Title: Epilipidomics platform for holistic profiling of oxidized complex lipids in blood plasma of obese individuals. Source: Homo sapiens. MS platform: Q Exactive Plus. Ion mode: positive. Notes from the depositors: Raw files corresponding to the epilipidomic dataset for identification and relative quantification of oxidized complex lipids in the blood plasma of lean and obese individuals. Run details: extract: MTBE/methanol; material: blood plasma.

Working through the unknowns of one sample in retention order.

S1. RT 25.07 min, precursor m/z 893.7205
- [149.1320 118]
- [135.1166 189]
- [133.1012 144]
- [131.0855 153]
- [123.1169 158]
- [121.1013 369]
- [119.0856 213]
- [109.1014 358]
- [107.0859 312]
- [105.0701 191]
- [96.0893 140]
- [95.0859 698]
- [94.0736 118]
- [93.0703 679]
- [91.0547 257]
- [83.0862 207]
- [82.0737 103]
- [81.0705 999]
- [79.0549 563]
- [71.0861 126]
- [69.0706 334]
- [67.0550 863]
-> Ion formula probably C55H98NaO7+. The call may need more than this one scan.
Peak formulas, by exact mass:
m/z 67.0550 C5H7+
m/z 69.0706 C5H9+
m/z 71.0861 C5H11+
m/z 79.0549 C6H7+
m/z 81.0705 C6H9+
m/z 83.0862 C6H11+
m/z 91.0547 C7H7+
m/z 93.0703 C7H9+
m/z 95.0859 C7H11+
m/z 105.0701 C8H9+
m/z 107.0859 C8H11+
m/z 109.1014 C8H13+
m/z 119.0856 C9H11+
m/z 121.1013 C9H13+
m/z 123.1169 C9H15+
m/z 131.0855 C10H11+
m/z 133.1012 C10H13+
m/z 135.1166 C10H15+

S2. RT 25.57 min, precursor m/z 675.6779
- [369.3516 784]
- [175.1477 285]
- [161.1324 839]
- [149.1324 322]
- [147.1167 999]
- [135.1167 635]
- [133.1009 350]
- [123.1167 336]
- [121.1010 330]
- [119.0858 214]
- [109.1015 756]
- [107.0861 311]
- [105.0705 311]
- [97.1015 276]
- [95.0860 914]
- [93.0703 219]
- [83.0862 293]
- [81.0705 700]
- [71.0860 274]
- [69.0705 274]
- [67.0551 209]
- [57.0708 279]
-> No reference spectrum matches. No confident formula. Small ions: 119.0858 C9H11+, 109.1015 C8H13+, 107.0861 C8H11+, 105.0705 C8H9+, 97.1015 C7H13+, 95.0860 C7H11+, 93.0703 C7H9+, 83.0862 C6H11+, 81.0705 C6H9+, 71.0860 C5H11+, 69.0705 C5H9+.

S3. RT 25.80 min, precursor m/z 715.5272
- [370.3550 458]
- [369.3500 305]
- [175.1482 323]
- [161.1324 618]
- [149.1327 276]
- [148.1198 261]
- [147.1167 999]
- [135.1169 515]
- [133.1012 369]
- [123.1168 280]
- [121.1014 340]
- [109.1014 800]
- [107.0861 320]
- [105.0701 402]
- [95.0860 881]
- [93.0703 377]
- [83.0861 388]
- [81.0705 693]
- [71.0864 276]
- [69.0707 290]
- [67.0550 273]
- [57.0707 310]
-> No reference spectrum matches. No confident formula. Small ions: 149.1327 C11H17+, 121.1014 C9H13+, 109.1014 C8H13+, 107.0861 C8H11+, 105.0701 C8H9+, 95.0860 C7H11+, 93.0703 C7H9+, 83.0861 C6H11+, 81.0705 C6H9+.

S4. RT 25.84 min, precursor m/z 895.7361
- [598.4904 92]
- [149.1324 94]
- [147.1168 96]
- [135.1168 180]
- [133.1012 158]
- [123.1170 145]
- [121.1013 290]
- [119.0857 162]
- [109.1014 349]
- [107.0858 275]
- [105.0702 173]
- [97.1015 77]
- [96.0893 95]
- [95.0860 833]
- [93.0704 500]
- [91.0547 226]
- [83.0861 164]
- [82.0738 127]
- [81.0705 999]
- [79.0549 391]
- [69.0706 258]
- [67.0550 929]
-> Ion formula probably C55H100NaO7+.
Peak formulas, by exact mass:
m/z 67.0550 C5H7+
m/z 69.0706 C5H9+
m/z 79.0549 C6H7+
m/z 81.0705 C6H9+
m/z 83.0861 C6H11+
m/z 91.0547 C7H7+
m/z 93.0704 C7H9+
m/z 95.0860 C7H11+
m/z 97.1015 C7H13+
m/z 105.0702 C8H9+
m/z 107.0858 C8H11+
m/z 109.1014 C8H13+
m/z 119.0857 C9H11+
m/z 121.1013 C9H13+
m/z 123.1170 C9H15+
m/z 133.1012 C10H13+
m/z 135.1168 C10H15+
m/z 147.1168 C11H15+
m/z 149.1324 C11H17+
